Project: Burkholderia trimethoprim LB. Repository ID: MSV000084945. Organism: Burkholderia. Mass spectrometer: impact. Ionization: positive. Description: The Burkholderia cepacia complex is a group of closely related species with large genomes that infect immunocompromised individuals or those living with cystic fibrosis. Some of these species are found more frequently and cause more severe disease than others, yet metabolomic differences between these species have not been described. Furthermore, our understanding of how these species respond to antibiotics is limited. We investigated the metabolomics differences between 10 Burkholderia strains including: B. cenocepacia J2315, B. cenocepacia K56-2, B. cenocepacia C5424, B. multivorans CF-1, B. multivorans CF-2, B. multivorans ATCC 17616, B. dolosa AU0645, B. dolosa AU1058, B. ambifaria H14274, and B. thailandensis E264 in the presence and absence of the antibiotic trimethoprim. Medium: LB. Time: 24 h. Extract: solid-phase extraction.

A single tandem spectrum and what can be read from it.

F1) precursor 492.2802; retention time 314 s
#1 455.2657;6
#2 393.7159;8
#3 393.2135;14 "C19H29N4O5+"
#4 384.2076;7
#5 342.1812;11 "C19H24N3O3+"
#6 326.2075;6
#7 245.1272;18
#8 229.1548;26
#9 217.1332;16 "C13H17N2O+"
#10 207.1130;9 "C11H15N2O2+"
#11 204.1043;10
#12 203.1027;100 "C8H15N2O4+"
#13 199.1436;25 "C10H19N2O2+"
#14 195.1136;7
#15 171.1493;25 "C9H19N2O+"
#16 126.0545;6 "C6H8NO2+"
#17 120.0807;21
#18 116.0704;6 "C5H10NO2+"
#19 86.0965;13 "C5H12N+"
#20 84.0440;9 "C4H6NO+"
#21 72.0805;15 "C4H10N+"
#22 70.0648;47 "C4H8N+"
Identity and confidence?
Ion formula probably C22H39N5NaO6+. This spectrum alone may not be enough to confirm it. (p = 0.56)
